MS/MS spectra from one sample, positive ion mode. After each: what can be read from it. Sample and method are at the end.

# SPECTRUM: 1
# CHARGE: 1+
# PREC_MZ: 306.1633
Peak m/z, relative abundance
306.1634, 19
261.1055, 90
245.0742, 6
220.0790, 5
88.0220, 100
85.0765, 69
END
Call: Precursor loses C2H7N to 261.1055. Small ions: 85.0765 C4H9N2+. No confident formula. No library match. Retention time: 433 s.

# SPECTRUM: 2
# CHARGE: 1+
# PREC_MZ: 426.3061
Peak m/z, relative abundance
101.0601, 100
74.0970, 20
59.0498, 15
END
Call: Formula candidates: C20H44NO8+, score 0.84. Assuming C20H44NO8+: fragment formulas: 101.0601 C5H9O2+, 59.0498 C3H7O+. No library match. Retention time: 433 s.

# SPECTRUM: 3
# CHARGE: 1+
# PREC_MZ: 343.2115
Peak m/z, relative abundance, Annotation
241.1431, 35, 
223.1329, 31, C13H19O3+ (loss of C5H12O3)
205.1224, 90, 
187.1117, 54, C13H15O+ (loss of C5H16O5)
177.1275, 66, C12H17O+ (loss of C6H14O5)
169.1009, 26, C13H13+ (loss of C5H18O6)
159.1170, 65, C12H15+ (loss of C6H16O6)
151.1117, 49, C10H15O+ (loss of C8H16O5)
145.1010, 39, C11H13+ (loss of C7H18O6)
135.1169, 31, C10H15+
133.1013, 97, C10H13+
121.0649, 67, C8H9O+
111.0807, 30, C7H11O+
111.0443, 34, C6H7O2+
109.1015, 93, C8H13+
107.0859, 50, C8H11+
107.0494, 33, C7H7O+
105.0703, 35, C8H9+
95.0859, 37, C7H11+
93.0703, 52, C7H9+
91.0547, 37, C7H7+
85.0653, 100, C5H9O+
83.0861, 49, C6H11+
81.0704, 88, C6H9+
79.0547, 28, C6H7+
69.0705, 31, C5H9+
67.0548, 53, C5H7+
57.0705, 85, C4H9+
END
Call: Ion C18H31O6+, likely [M+H]+ of C18H30O6; structure open. Confidence 0.86. Retention time: 435 s.

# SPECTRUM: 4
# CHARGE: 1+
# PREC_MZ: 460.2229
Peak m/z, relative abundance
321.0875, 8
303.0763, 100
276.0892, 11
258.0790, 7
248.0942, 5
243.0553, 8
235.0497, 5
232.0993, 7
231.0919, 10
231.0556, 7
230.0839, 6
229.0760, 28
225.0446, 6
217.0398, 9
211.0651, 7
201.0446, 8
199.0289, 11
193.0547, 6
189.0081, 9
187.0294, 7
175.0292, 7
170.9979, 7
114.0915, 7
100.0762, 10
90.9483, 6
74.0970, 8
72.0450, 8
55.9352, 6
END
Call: Small ions: 114.0915 C6H12NO+, 100.0762 C5H10NO+, 74.0970 C4H12N+, 72.0450 C3H6NO+. No confident formula. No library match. Retention time: 437 s.

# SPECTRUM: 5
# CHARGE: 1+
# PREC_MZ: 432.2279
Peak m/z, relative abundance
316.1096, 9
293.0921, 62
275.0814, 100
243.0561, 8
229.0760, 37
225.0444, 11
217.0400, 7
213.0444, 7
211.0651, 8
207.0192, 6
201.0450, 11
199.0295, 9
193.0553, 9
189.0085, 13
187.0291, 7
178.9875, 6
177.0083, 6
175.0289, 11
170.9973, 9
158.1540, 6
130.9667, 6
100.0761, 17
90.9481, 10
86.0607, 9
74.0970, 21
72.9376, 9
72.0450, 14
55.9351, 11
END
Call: Small ions: 158.1540 C9H20NO+, 100.0761 C5H10NO+, 86.0607 C4H8NO+, 74.0970 C4H12N+, 72.0450 C3H6NO+. No confident formula. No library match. Retention time: 437 s.

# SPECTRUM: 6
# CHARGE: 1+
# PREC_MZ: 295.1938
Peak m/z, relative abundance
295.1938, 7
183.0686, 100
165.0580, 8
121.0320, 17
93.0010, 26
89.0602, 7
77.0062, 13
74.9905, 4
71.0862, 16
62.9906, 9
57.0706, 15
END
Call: Formula candidates: C14H31O4S+, score 0.88. The first would be C14H30O4S as [M+H]+. Assuming C14H31O4S+: main product ions: 183.0686 C6H15O4S+, 165.0580 C6H13O3S+, 121.0320 C4H9O2S+, 93.0010 C2H5O2S+, 77.0062 C2H5OS+, 74.9905 C2H3OS+, 71.0862 C5H11+, 62.9906 CH3OS+, 57.0706 C4H9+. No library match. Retention time: 439 s.

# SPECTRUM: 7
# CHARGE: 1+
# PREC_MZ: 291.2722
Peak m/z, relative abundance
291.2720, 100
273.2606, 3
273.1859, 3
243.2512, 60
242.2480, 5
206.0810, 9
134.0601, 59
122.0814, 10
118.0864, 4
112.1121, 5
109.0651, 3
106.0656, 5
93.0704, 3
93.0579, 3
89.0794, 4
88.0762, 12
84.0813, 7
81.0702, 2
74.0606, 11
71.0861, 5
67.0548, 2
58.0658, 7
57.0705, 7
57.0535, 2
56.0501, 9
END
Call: Best ion formula, uncertain: C16H36NO3+. What was isolated is the M+1 isotope of that ion. Retention time: 439 s.

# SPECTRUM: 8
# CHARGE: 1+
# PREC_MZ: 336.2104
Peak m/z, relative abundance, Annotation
297.9724, 6, 
263.1212, 50, C14H19N2OS+ (loss of C4H11N)
167.9938, 12, 
134.0604, 5, C8H8NO+
128.0530, 98, C6H10NS+
74.0970, 100, C4H12N+
57.0706, 10, C4H9+
END
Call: Best ion formula, uncertain: C18H30N3OS+. Confidence 0.61. Retention time: 440 s.
Structure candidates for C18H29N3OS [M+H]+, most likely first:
  1-(4-acetylphenyl)-3-[5-(diethylamino)pentan-2-yl]thiourea, CCN(CC)CCCC(C)NC(=S)Nc1ccc(C(C)=O)cc1 (17%)
  other (83%)

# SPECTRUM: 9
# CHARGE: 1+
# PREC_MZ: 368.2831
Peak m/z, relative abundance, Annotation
303.3136, 5, 
295.1933, 44, 
194.1134, 4, 
183.0686, 88, C6H15O4S+ (loss of C12H27N)
167.9938, 5, 
165.0571, 7, 
134.0601, 9, 
123.0810, 5, C8H11O+
121.0317, 9, C4H9O2S+
93.0006, 12, C2H5O2S+
77.0060, 6, C2H5OS+
74.0970, 100, C4H12N+
72.0449, 9, C3H6NO+
71.0860, 4, C5H11+
58.0657, 14, C3H8N+
57.0705, 21, C4H9+
54.9159, 5, 
END
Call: Best ion formula, uncertain: C18H42NO4S+. Confidence 0.87. Retention time: 441 s.

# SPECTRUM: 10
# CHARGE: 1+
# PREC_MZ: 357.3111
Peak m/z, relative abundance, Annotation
266.2109, 5, 
249.1847, 5, 
167.9937, 11, 
146.0601, 23, 
112.0763, 5, C6H10NO+
88.0220, 5, 
74.0971, 100, C4H12N+
57.0706, 10, C4H9+
END
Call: Best ion formula, uncertain: C20H41N2O3+. Another ion of the same compound would help confirm this. Confidence 0.72. Retention time: 443 s.

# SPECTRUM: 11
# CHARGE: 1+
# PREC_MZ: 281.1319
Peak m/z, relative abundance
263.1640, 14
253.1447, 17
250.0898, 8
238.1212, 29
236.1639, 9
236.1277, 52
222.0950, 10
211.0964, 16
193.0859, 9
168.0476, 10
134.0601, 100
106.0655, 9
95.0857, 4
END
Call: Best ion formula, uncertain: C14H21N2O2S+. Another ion of the same compound would help confirm this. Some main peaks are unassigned, so the spectrum may be mixed. Retention time: 443 s.

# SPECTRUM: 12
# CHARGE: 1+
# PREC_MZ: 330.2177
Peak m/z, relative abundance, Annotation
330.2174, 65, precursor
245.1284, 100, C14H17N2O2+ (loss of C5H11N)
217.1335, 11, C13H17N2O+ (loss of C6H11NO)
134.0600, 5, C8H8NO+ (loss of C11H20N2O)
125.1075, 26, C7H13N2+
112.0760, 85, C6H10NO+
69.0705, 22, C5H9+
END
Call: Best ion formula, uncertain: C19H28N3O2+. Confidence 0.62. Retention time: 444 s.
Structure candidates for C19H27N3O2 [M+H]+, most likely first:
  CN(C(=O)N1CCCCC1)c1ccc(C(=O)N2CCCCC2)cc1 (in silico) (15%)
  other (85%)

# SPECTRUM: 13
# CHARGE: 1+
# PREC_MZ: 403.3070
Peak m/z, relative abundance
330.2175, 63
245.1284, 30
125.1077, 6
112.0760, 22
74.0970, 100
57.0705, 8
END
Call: Small ions: 125.1077 C7H13N2+, 112.0760 C6H10NO+, 74.0970 C4H12N+. No confident formula. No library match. Retention time: 444 s.

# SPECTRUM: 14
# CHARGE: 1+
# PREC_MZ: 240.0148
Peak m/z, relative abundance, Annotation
240.0147, 15, precursor
222.0042, 31, C10H8NOS2+ (loss of H2O)
194.0093, 100, C9H8NS2+ (loss of CH2O2)
167.9937, 5, C7H6NS2+ (loss of C3H4O2)
136.0216, 6, C7H6NS+ (loss of C3H4O2S)
END
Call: Tentatively 2-(1,3-benzothiazol-2-ylsulfanyl)propanoic acid, CC(Sc1nc2ccccc2s1)C(=O)O (C10H9NO2S2, [M+H]+). Class: Benzothiazoles. Confidence 0.55. Retention time: 444 s.
Structure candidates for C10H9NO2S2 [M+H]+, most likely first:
  2-(1,3-benzothiazol-2-ylsulfanyl)propanoic acid, CC(Sc1nc2ccccc2s1)C(=O)O (55%)
  other (45%)

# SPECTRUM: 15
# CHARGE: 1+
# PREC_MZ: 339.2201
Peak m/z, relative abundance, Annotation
339.2193, 23, precursor
277.1833, 8, C14H29O3S+ (loss of C2H6O2)
227.0947, 100, C8H19O5S+ (loss of C8H16)
183.0686, 19, C6H15O4S+ (loss of C10H20O)
165.0580, 79, C6H13O3S+ (loss of C10H22O2)
139.0424, 21, C4H11O3S+
133.0860, 5, C6H13O3+
121.0320, 50, C4H9O2S+
93.0009, 59, C2H5O2S+
89.0602, 23, C4H9O2+
88.0221, 11, 
77.0061, 21, C2H5OS+
74.9905, 10, C2H3OS+
71.0862, 32, C5H11+
62.9906, 20, CH3OS+
57.0706, 28, C4H9+
END
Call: Ion C16H35O5S+, likely [M+H]+ of C16H34O5S; structure open. Confidence 0.71. Retention time: 444 s.

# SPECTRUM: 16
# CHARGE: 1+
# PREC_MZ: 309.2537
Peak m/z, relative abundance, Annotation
309.2535, 73, precursor
224.1645, 72, C13H22NO2+ (loss of C5H11N)
196.1696, 11, C12H22NO+ (loss of C6H11NO)
174.0915, 10, 
139.0754, 11, C8H11O2+ (loss of C10H22N2)
86.0969, 100, C5H12N+
84.0813, 5, C5H10N+
END
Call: Tentatively 1,8-di(piperidin-1-yl)octane-1,8-dione, O=C(CCCCCCC(=O)N1CCCCC1)N1CCCCC1 (C18H32N2O2, [M+H]+). Confidence 0.55. Retention time: 446 s.
Structure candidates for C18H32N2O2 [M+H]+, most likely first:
  1,8-di(piperidin-1-yl)octane-1,8-dione, O=C(CCCCCCC(=O)N1CCCCC1)N1CCCCC1 (55%)
  other (45%)

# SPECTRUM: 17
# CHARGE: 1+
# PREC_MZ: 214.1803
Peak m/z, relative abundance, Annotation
214.1802, 14, precursor
196.0756, 5, 
186.0914, 25, 
181.9730, 8, 
169.1224, 100, C10H17O2+ (loss of C2H7N)
151.1119, 33, C10H15O+ (loss of C2H9NO)
133.1013, 83, C10H13+ (loss of C2H11NO2)
127.0756, 7, C7H11O2+ (loss of C5H13N)
123.1171, 16, C9H15+ (loss of C3H9NO2)
113.0964, 6, C7H13O+ (loss of C5H11NO)
113.0600, 7, C6H9O2+ (loss of C6H15N)
109.1015, 94, C8H13+ (loss of C4H11NO2)
109.0651, 7, C7H9O+ (loss of C5H15NO)
107.0859, 26, C8H11+ (loss of C4H13NO2)
105.0703, 12, C8H9+ (loss of C4H15NO2)
93.0704, 9, C7H9+ (loss of C5H15NO2)
92.0498, 4, C6H6N+ (loss of C6H18O2)
91.0547, 11, C7H7+ (loss of C5H17NO2)
85.1017, 5, C6H13+ (loss of C6H11NO2)
85.0654, 5, C5H9O+ (loss of C7H15NO)
85.0290, 13, C4H5O2+ (loss of C8H19N)
83.0497, 5, C5H7O+ (loss of C7H17NO)
81.0705, 28, C6H9+ (loss of C6H15NO2)
71.0498, 8, C4H7O+ (loss of C8H17NO)
69.0706, 25, C5H9+ (loss of C7H15NO2)
67.0549, 18, C5H7+ (loss of C7H17NO2)
55.0549, 8, C4H7+ (loss of C8H17NO2)
END
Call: Best ion formula, uncertain: C12H24NO2+. Confidence 0.88. Retention time: 446 s.

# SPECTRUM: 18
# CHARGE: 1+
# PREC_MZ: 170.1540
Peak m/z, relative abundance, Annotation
170.1540, 100, precursor
146.9615, 2, 
128.9510, 2, 
125.0963, 23, C8H13O+ (loss of C2H7N)
112.0760, 1, C6H10NO+ (loss of C4H10)
107.0860, 1, C8H11+ (loss of C2H9NO)
100.0761, 2, C5H10NO+ (loss of C5H10)
98.0606, 1, C5H8NO+ (loss of C5H12)
97.1017, 5, C7H13+ (loss of C3H7NO)
86.0970, 3, C5H12N+ (loss of C5H8O)
83.0861, 1, C6H11+ (loss of C4H9NO)
81.0705, 2, C6H9+ (loss of C4H11NO)
79.0549, 1, C6H7+ (loss of C4H13NO)
72.0450, 15, C3H6NO+ (loss of C7H14)
69.0706, 3, C5H9+ (loss of C5H11NO)
55.0550, 11, C4H7+ (loss of C6H13NO)
55.0186, 22, C3H3O+ (loss of C7H17N)
END
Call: Tentatively the lipid FA 8:1 amide of dimethylamine (C10H19NO, [M+H]+). Confidence 0.67. Retention time: 446 s.

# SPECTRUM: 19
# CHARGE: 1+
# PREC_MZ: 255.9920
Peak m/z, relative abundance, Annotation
255.9921, 56, precursor
238.0324, 4, 
227.9969, 4, C9H10NS3+ (loss of CO)
181.9730, 9, C7H4NOS2+ (loss of C3H6S)
178.0323, 10, C9H8NOS+ (loss of CH2S2)
163.0451, 15, C9H9NS+•
162.0373, 6, C9H8NS+ (loss of CH2OS2)
153.9781, 20, C6H4NS2+ (loss of C4H6OS)
152.0168, 5, C7H6NOS+ (loss of C3H4S2)
151.0087, 10, C7H5NOS+•
150.0374, 17, C8H8NS+ (loss of C2H2OS2)
136.9550, 11, 
118.0655, 5, C8H8N+ (loss of C2H2OS3)
104.9831, 100, C3H5S2+ (loss of C7H5NOS)
73.0113, 11, C3H5S+ (loss of C7H5NOS2)
61.0113, 5, C2H5S+ (loss of C8H5NOS2)
END
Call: Best ion formula, uncertain: C10H10NOS3+. Confidence 0.72. Retention time: 446 s.

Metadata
Acquired on: Q Exactive HF
Preparation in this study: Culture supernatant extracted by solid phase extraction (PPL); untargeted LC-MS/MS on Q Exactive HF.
Material: culture supernatant
Extract: solid phase extraction (PPL)
Study: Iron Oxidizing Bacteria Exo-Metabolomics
